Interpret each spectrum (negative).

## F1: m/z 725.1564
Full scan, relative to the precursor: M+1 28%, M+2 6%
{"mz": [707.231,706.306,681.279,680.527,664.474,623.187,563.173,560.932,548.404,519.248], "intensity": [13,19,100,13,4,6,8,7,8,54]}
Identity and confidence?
Ion formula probably C31H33O20-. This scan alone may not settle the call. Much of the strong signal is not assigned to this ion. Elutes at 2393 s. Collision energy 35.

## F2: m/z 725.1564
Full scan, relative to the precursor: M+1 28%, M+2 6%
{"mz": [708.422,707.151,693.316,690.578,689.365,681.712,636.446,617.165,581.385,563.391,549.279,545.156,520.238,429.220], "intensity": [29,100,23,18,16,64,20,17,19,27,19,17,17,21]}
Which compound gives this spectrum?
Ion formula probably C31H33O20-. This scan alone may not settle the call. Much of the strong signal is not assigned to this ion. Elutes at 2394 s. Collision energy 35.

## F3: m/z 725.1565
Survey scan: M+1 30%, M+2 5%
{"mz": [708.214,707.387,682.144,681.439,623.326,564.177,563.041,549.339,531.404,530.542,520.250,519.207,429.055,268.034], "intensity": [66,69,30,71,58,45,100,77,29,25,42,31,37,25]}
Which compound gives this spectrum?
Ion formula probably C31H33O20-. This scan alone may not settle the call. Much of the strong signal is not assigned to this ion. Elutes at 2395 s. Collision energy 35.

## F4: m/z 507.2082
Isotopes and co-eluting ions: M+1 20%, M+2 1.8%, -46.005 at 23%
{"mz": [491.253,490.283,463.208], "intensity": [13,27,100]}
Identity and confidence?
Ion formula probably C22H35O13-. This ion alone may not settle the call. Much of the strong signal is not assigned to this ion. Elutes at 2397 s. Collision energy 35.

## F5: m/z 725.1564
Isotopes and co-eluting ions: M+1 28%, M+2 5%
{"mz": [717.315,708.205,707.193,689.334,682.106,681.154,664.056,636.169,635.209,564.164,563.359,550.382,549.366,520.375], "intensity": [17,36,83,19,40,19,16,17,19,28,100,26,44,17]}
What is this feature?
Ion formula probably C31H33O20-. This scan alone may not settle the call. Much of the strong signal is not assigned to this ion. Elutes at 2398 s. Collision energy 35.

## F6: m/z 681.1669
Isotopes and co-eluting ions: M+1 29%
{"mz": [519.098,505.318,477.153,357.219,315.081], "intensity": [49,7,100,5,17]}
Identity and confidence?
Ion formula probably C30H33O18-. Elutes at 2398 s. Collision energy 35.

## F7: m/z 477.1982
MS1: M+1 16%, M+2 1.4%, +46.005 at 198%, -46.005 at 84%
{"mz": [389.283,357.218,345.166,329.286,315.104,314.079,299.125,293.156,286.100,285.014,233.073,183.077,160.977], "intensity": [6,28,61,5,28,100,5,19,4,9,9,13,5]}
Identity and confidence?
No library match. Ranked ion formulas (unconfirmed): C22H29N4O8- 0.14. Elutes at 2401 s. Collision energy 35.

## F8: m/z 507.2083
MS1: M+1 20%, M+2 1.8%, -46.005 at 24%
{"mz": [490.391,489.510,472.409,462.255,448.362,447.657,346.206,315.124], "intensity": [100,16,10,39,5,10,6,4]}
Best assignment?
Ion formula probably C22H35O13-. This ion alone may not settle the call. Much of the strong signal is not assigned to this ion. Elutes at 2403 s. Collision energy 35.

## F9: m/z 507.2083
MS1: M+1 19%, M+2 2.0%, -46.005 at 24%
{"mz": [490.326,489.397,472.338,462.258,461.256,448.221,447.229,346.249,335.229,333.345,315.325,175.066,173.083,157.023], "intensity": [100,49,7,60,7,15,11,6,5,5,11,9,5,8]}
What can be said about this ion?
Ion formula probably C22H35O13-. This ion alone may not settle the call. Much of the strong signal is not assigned to this ion. Elutes at 2405 s. Collision energy 35.

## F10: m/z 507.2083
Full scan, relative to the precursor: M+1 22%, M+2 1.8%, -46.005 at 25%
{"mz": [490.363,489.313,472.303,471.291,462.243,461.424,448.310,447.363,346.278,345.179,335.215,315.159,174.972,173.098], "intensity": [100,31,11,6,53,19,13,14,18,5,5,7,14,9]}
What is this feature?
Ion formula probably C22H35O13-. This ion alone may not settle the call. Much of the strong signal is not assigned to this ion. Elutes at 2406 s. Collision energy 35.

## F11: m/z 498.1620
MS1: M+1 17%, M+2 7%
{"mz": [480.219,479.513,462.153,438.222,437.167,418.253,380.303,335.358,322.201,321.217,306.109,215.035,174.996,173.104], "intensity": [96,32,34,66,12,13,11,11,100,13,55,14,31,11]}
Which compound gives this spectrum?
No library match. No formula scored well. Elutes at 2408 s. Collision energy 35.

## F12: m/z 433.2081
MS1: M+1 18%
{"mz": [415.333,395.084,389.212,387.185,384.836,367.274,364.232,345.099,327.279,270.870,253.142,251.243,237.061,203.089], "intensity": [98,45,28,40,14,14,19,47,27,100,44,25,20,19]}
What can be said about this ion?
Ion formula probably C20H33O10-. This scan alone may not settle the call. Much of the strong signal is not assigned to this ion. Elutes at 2411 s. Collision energy 35.

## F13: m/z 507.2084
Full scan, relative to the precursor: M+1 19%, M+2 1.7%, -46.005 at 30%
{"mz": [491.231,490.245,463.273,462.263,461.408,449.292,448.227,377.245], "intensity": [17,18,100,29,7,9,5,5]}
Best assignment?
Ion formula probably C22H35O13-. This ion alone may not settle the call. Much of the strong signal is not assigned to this ion. Elutes at 2412 s. Collision energy 35.

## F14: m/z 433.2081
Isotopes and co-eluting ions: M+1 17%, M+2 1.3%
{"mz": [415.243,397.328,389.145,387.203,373.251,361.283,357.039,347.408,345.204,343.095,301.265,271.272,235.194], "intensity": [33,5,22,100,10,5,16,5,7,9,5,11,11], "label": ["","","C17H25O10- (C3H8 lost)","C19H31O8- (CH2O2 lost)","","","","","","","","",""]}
Annotation?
Ion formula probably C20H33O10-. (p = 0.60). Elutes at 2413 s. Collision energy 35.

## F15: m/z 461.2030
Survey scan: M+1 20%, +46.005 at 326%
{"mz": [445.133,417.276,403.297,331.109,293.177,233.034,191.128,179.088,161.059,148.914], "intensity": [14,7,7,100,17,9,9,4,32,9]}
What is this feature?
Ion formula probably C21H33O11-. This scan alone may not settle the call. Much of the strong signal is not assigned to this ion. Elutes at 2415 s. Collision energy 35.

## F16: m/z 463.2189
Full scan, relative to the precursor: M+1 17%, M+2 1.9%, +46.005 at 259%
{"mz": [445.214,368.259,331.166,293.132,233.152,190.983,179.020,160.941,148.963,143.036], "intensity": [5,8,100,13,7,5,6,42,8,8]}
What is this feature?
Ion formula probably C21H35O11-. This scan alone may not settle the call. Much of the strong signal is not assigned to this ion. Elutes at 2417 s. Collision energy 35.

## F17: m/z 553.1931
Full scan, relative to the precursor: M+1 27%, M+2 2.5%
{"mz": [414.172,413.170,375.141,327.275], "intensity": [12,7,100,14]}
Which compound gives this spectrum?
Ion formula probably C26H33O13-. Much of the strong signal is not assigned to this ion. Elutes at 2417 s. Collision energy 35.

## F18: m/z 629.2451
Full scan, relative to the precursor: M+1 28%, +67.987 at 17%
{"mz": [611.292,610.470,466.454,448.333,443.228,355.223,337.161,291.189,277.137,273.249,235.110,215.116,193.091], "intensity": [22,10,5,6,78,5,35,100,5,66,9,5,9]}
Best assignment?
Ion formula probably C29H41O15-. This scan alone may not settle the call. Much of the strong signal is not assigned to this ion. Elutes at 2420 s. Collision energy 35.

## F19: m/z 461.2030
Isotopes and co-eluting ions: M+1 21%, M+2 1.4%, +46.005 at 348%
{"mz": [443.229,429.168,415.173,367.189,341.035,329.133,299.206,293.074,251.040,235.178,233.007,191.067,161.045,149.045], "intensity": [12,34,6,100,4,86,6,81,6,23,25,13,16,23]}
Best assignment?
Ion formula probably C21H33O11-. This scan alone may not settle the call. Much of the strong signal is not assigned to this ion. Elutes at 2421 s. Collision energy 35.

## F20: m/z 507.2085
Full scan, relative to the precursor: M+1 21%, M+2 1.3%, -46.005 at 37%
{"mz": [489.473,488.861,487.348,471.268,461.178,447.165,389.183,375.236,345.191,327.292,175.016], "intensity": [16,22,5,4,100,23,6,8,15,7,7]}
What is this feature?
Ion formula probably C22H35O13-. This ion alone may not settle the call. Much of the strong signal is not assigned to this ion. Elutes at 2422 s. Collision energy 35.

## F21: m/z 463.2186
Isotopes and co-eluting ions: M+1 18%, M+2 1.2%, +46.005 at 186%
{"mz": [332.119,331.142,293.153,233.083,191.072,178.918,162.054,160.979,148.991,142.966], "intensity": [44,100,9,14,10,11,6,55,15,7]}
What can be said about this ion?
Ion formula probably C21H35O11-. This ion alone may not settle the call. Much of the strong signal is not assigned to this ion. Elutes at 2423 s. Collision energy 35.

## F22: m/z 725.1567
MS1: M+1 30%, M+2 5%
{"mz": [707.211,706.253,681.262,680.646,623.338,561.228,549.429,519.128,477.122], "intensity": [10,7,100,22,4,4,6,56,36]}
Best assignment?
Ion formula probably C31H33O20-. This scan alone may not settle the call. Much of the strong signal is not assigned to this ion. Elutes at 2424 s. Collision energy 35.

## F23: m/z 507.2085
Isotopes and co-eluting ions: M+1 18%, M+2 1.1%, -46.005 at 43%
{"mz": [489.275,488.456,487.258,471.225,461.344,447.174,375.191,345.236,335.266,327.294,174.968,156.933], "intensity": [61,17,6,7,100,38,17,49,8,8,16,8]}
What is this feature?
Ion formula probably C22H35O13-. This ion alone may not settle the call. Much of the strong signal is not assigned to this ion. Elutes at 2424 s. Collision energy 35.

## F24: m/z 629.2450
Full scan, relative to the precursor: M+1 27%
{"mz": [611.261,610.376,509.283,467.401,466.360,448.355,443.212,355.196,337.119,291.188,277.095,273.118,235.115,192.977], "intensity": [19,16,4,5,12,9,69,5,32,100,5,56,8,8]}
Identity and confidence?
Ion formula probably C29H41O15-. This scan alone may not settle the call. Much of the strong signal is not assigned to this ion. Elutes at 2424 s. Collision energy 35.

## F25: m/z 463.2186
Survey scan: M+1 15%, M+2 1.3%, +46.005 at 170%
{"mz": [332.127,331.177,294.128,293.045,234.128,233.035,190.982,180.034,178.927,162.008,161.048,158.967,148.923,143.039], "intensity": [100,80,6,10,4,14,7,5,11,15,60,6,20,7], "label": ["C18H20O6-•","C16H27O7-","","","","","","","","","","","",""]}
Annotation?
Ion C21H35O11-, likely [M-H]- of C21H36O11; structure open. This ion alone may not settle the call. (p = 0.76). Elutes at 2425 s. Collision energy 35.

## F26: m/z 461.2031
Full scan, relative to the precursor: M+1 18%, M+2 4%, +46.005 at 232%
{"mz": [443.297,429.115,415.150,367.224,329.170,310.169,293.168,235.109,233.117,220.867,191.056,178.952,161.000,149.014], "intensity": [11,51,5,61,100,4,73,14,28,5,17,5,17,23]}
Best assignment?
Ion formula probably C21H33O11-. This scan alone may not settle the call. Much of the strong signal is not assigned to this ion. Elutes at 2425 s. Collision energy 35.

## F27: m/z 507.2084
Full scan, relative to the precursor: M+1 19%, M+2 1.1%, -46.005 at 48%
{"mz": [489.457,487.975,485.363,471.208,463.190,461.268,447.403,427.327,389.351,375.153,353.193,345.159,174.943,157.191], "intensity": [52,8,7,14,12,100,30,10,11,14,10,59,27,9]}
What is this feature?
Ion formula probably C22H35O13-. Much of the strong signal is not assigned to this ion. Elutes at 2426 s. Collision energy 35.

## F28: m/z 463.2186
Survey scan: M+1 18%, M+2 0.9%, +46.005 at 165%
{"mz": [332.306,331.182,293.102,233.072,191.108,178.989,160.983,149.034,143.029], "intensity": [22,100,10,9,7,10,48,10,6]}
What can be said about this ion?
Ion formula probably C21H35O11-. This ion alone may not settle the call. Much of the strong signal is not assigned to this ion. Elutes at 2426 s. Collision energy 35.

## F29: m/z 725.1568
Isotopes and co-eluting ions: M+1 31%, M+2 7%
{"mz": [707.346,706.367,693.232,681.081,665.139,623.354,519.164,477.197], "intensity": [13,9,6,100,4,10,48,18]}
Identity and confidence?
Ion formula probably C31H33O20-. Much of the strong signal is not assigned to this ion. Elutes at 2428 s. Collision energy 35.

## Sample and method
Listed for the study as a whole: Petroselinum crispum, blank sample
MS platform: LTQ-FT (Thermo Fisher Scientific)
This injection: treatment: greenhouse grown, 34S labeled; tissue: shoot; cultivar: Paramount; organism: Petroselinum crispum
Data set: LC-MS analysis of parsley
Repository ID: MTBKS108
